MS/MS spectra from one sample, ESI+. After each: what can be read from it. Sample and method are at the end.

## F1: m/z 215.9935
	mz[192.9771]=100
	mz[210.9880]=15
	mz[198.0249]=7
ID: Reads as inorganic or metal-containing ion. Retention 35 s.

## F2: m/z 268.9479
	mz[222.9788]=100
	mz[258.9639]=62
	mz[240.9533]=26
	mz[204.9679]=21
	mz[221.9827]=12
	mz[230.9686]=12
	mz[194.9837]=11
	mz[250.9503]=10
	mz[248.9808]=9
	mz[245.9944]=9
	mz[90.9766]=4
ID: Reads as inorganic or metal-containing ion. Retention 36 s.

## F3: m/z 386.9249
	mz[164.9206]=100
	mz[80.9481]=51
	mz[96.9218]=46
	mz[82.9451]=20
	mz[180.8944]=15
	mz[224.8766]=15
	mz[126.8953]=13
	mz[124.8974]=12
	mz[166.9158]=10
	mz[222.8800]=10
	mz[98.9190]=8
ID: Reads as inorganic or metal-containing ion. Retention 38 s.

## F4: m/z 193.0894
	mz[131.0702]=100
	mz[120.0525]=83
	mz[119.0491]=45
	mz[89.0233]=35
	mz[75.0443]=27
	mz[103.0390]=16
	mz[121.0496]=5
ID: Best ion formula, uncertain: C8H17O3S+. Retention 44 s.
Peaks:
m/z 131.0702 C6H11O3+ (C2H6S lost)
m/z 103.0390 C4H7O3+ (C4H10S lost)
m/z 89.0233 C3H5O3+
m/z 75.0443 C3H7O2+

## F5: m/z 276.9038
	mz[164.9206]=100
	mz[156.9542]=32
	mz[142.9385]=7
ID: Reads as inorganic or metal-containing ion. Retention 45 s.

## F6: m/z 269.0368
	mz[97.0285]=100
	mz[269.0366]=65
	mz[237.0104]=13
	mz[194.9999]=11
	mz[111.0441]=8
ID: Precursor loses CH4O to 237.0104. Ranked ion formulas (unconfirmed): C16H10ClO2+, score 0.68; C15H10O3P+, score 0.15. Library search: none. Retention 52 s.

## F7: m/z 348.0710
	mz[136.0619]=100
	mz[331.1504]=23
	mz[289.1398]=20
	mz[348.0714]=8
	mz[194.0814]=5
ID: [M+H]+ of C10H14N5O7P; a weak lead is adenosine 5'-monophosphate, Nc1ncnc2c1ncn2C1OC(COP(=O)(O)O)C(O)C1O or something close to it. Retention 55 s.
Peaks:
m/z 348.0714 precursor
m/z 136.0619 C5H6N5+
Ranked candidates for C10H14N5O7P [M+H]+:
2'-Adenylic acid, Nc1ncnc2c1ncn2C1OC(CO)C(O)C1OP(=O)(O)O, p=0.23
adenosine 5'-monophosphate, Nc1ncnc2c1ncn2C1OC(COP(=O)(O)O)C(O)C1O, p=0.18
3'-AMP, Nc1ncnc2c1ncn2C1OC(CO)C(OP(=O)(O)O)C1O, p=0.11
Alpha-adenosine monophosphate, Nc1ncnc2ncn(C3OC(COP(=O)(O)O)C(O)C3O)c12, p=0.04
Nc1ncnc2ncn(C3OC(CO)C(O)C3OP(=O)(O)O)c12, p=0.04
something else, p=0.40

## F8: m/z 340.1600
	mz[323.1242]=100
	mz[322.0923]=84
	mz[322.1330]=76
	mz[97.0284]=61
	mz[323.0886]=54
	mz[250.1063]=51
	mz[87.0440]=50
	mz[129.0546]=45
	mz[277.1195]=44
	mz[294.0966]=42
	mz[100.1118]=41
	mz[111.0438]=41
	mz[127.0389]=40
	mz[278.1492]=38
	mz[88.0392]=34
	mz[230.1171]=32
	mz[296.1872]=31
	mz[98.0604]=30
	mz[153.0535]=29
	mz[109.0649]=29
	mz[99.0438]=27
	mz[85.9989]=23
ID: Small ions: 129.0546 C6H9O3+, 127.0389 C6H7O3+, 111.0438 C6H7O2+, 109.0649 C7H9O+, 100.1118 C6H14N+, 99.0438 C5H7O2+, 98.0604 C5H8NO+, 97.0284 C5H5O2+, 88.0392 C3H6NO2+, 87.0440 C4H7O2+. No confident formula. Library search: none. Retention 85 s.

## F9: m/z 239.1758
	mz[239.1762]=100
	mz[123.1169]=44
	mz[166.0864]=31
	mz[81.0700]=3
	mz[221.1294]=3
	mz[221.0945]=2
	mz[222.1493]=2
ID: [M+H]+ of C13H22N2O2; best candidate, uncertain: 1-(2,2,6,6-tetramethylpiperidin-4-yl)pyrrolidine-2,5-dione, CC1(C)CC(N2C(=O)CCC2=O)CC(C)(C)N1. Retention 99 s.
Peaks:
m/z 239.1762 precursor
m/z 222.1493 C13H20NO2+ (NH3 lost)
m/z 166.0864 C9H12NO2+ (C4H11N lost)
m/z 123.1169 C9H15+
m/z 81.0700 C6H9+
Ranked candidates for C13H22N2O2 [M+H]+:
1-(2,2,6,6-tetramethylpiperidin-4-yl)pyrrolidine-2,5-dione, CC1(C)CC(N2C(=O)CCC2=O)CC(C)(C)N1, p=0.50
something else, p=0.50

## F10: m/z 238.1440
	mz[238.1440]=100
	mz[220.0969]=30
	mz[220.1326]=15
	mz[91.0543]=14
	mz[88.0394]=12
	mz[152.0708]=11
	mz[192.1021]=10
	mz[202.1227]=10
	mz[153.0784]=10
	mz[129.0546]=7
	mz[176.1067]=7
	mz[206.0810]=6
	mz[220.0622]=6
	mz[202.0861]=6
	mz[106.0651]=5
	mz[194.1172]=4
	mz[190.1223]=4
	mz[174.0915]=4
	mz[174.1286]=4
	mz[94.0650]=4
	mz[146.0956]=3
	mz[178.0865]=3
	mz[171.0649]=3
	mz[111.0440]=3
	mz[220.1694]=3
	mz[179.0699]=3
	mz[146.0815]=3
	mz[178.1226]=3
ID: C13H20NO3+; most likely C13H19NO3 as [M+H]+. No structure assigned. Retention 137 s.
Peaks:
m/z 238.1440 precursor
m/z 220.1326 C13H18NO2+ (H2O lost)
m/z 202.1227 C13H16NO+ (2 H2O lost)
m/z 194.1172 C11H16NO2+ (C2H4O lost)
m/z 192.1021 C11H14NO2+ (C2H6O lost)
m/z 190.1223 C12H16NO+ (CH4O2 lost)
m/z 179.0699 C10H11O3+ (C3H9N lost)
m/z 178.1226 C11H16NO+ (C2H4O2 lost)
m/z 178.0865 C10H12NO2+ (C3H8O lost)
m/z 176.1067 C11H14NO+ (C2H6O2 lost)
m/z 174.1286 C12H16N+ (CH2O2 + H2O lost)
m/z 174.0915 C11H12NO+ (C2H8O2 lost)
m/z 153.0784 C8H11NO2+•
m/z 152.0708 C8H10NO2+ (C5H10O lost)
m/z 146.0956 C10H12N+ (C3H8O3 lost)
m/z 146.0815 C6H12NO3+ (C7H8 lost)
m/z 129.0546 C6H9O3+
m/z 111.0440 C6H7O2+
m/z 106.0651 C7H8N+
m/z 94.0650 C6H8N+
m/z 91.0543 C7H7+
m/z 88.0394 C3H6NO2+

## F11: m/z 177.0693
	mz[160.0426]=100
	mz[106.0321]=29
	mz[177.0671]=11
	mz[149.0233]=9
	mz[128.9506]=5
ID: C6H13N2O2S+; most likely C6H12N2O2S as [M+H]+. No structure assigned. Likely class: Carboxylic acids and derivatives. Retention 170 s.
Peaks:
m/z 160.0426 C6H10NO2S+ (NH3 lost)
m/z 106.0321 C3H8NOS+ (C3H5NO lost)

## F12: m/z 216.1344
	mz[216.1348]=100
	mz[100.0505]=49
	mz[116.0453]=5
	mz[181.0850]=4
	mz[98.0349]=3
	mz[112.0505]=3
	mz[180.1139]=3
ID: C9H18N3O3+; most likely C9H17N3O3 as [M+H]+. No structure assigned. Retention 180 s.
Peaks:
m/z 216.1348 precursor
m/z 180.1139 C9H14N3O+ (2 H2O lost)
m/z 116.0453 C3H6N3O2+
m/z 112.0505 C4H6N3O+
m/z 100.0505 C3H6N3O+
m/z 98.0349 C3H4N3O+

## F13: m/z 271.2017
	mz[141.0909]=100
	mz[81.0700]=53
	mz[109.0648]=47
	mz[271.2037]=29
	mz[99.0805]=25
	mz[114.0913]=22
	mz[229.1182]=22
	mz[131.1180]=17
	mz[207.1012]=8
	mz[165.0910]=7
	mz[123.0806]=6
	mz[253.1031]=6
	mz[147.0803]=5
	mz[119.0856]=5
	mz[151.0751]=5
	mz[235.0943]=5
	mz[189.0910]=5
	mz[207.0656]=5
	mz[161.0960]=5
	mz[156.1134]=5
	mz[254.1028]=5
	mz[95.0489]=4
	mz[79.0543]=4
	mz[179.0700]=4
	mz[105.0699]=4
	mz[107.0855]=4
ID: C14H27N2O3+; most likely C14H26N2O3 as [M+H]+. No structure assigned. Retention 195 s.
Peaks:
m/z 271.2037 precursor
m/z 161.0960 C11H13O+
m/z 147.0803 C10H11O+
m/z 141.0909 C8H13O2+
m/z 131.1180 C6H15N2O+
m/z 123.0806 C8H11O+
m/z 119.0856 C9H11+
m/z 114.0913 C6H12NO+
m/z 109.0648 C7H9O+
m/z 107.0855 C8H11+
m/z 105.0699 C8H9+
m/z 99.0805 C6H11O+
m/z 95.0489 C6H7O+
m/z 81.0700 C6H9+
m/z 79.0543 C6H7+

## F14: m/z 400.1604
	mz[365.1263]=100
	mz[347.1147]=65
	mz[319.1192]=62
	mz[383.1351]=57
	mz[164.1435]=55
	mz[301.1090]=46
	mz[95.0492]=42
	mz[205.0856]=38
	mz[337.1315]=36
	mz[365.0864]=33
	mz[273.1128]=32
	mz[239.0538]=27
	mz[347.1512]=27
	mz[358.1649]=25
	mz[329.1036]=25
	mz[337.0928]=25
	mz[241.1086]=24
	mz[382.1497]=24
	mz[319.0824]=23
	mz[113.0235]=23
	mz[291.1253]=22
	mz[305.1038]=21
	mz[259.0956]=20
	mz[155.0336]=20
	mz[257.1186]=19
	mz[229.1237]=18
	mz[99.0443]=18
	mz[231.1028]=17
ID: Composition C18H26NO9+; not identified further. Retention 196 s.

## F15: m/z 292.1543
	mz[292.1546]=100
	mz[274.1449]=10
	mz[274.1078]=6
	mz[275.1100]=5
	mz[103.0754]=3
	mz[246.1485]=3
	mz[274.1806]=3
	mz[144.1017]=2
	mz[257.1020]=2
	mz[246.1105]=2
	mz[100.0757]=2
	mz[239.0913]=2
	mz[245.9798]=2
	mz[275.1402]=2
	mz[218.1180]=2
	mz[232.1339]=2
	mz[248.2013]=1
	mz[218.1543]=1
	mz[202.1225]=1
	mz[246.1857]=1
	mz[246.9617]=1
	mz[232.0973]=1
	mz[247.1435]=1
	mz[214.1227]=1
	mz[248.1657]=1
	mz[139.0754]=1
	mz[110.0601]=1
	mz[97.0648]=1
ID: C16H22NO4+; most likely C16H21NO4 as [M+H]+. No structure assigned. Retention 205 s.

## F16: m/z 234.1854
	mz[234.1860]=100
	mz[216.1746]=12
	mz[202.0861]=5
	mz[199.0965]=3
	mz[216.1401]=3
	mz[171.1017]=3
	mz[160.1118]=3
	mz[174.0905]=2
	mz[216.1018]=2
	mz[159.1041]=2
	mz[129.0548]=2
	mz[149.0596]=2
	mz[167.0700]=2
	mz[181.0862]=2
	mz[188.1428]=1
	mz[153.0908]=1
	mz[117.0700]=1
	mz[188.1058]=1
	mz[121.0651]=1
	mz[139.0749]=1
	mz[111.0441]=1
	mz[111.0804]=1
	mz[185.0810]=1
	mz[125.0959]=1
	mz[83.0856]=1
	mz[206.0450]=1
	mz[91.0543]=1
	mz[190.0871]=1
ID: C15H24NO+; most likely C15H23NO as [M+H]+. No structure assigned. Retention 221 s.

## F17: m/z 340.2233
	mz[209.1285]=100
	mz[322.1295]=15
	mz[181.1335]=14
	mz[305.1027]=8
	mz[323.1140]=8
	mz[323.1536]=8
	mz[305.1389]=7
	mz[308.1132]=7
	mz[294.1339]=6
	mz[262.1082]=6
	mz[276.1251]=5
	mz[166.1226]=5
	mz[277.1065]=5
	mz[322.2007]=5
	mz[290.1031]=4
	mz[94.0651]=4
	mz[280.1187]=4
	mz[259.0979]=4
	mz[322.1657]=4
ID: C17H30N3O4+; most likely C17H29N3O4 as [M+H]+. No structure assigned. Retention 235 s.
Peaks:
m/z 209.1285 C11H17N2O2+
m/z 181.1335 C10H17N2O+
m/z 166.1226 C10H16NO+
m/z 94.0651 C6H8N+

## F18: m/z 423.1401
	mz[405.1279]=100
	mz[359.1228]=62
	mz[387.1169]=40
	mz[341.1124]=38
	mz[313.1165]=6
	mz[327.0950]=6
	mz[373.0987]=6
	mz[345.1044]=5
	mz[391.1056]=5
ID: Precursor loses CH2O2 + H2O to 359.1228. Ranked ion formulas (unconfirmed): C19H22F2N4O3P+, score 0.10. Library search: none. Retention 248 s.

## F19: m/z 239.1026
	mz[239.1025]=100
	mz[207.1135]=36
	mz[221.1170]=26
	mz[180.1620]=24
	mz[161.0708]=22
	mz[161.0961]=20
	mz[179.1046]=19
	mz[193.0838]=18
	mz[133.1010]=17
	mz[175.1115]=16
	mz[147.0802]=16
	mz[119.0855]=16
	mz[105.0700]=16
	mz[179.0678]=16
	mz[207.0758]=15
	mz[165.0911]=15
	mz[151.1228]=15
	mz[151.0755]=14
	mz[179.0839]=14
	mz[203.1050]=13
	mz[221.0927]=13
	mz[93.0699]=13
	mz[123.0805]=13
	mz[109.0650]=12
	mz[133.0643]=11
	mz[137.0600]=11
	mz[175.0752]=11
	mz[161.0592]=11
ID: C11H15N2O4+; most likely C11H14N2O4 as [M+H]+. No structure assigned. Retention 257 s.
Peaks:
m/z 239.1025 precursor
m/z 221.0927 C11H13N2O3+ (H2O lost)
m/z 207.0758 C10H11N2O3+ (CH4O lost)
m/z 165.0911 C10H13O2+ (CH2N2O2 lost)
m/z 161.0708 C9H9N2O+ (C2H6O3 lost)
m/z 161.0592 C10H9O2+ (CH6N2O2 lost)
m/z 151.1228 C9H15N2+ (C2O4 lost)
m/z 151.0755 C9H11O2+ (C2H4N2O2 lost)
m/z 147.0802 C10H11O+ (CH4N2O3 lost)
m/z 137.0600 C8H9O2+
m/z 133.1010 C10H13+
m/z 133.0643 C9H9O+
m/z 123.0805 C8H11O+
m/z 119.0855 C9H11+
m/z 109.0650 C7H9O+
m/z 105.0700 C8H9+
m/z 93.0699 C7H9+
Ranked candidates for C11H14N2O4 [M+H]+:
3-[5-(3-methoxy-3-oxopropyl)pyrazin-2-yl]propanoic acid, COC(=O)CCc1cnc(CCC(=O)O)cn1, p=0.27
something else, p=0.73

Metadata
Source given for the study: environmental samples
Mass spectrometer: Q Exactive
Preparation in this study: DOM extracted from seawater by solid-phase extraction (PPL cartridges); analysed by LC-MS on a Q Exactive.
Study design: Non-targeted metabolomics of dissolved organic matter extracted from coral reef seawater in Curacao. The runs are environmental samples with blanks and a pooled QC, and no experimental groups are defined.
Setting: coral reef
Extract: solid-phase extraction (PPL)
Method: Q Exactive LC-MS
Material: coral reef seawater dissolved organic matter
Dataset: DOM - Curacao Coral Reef
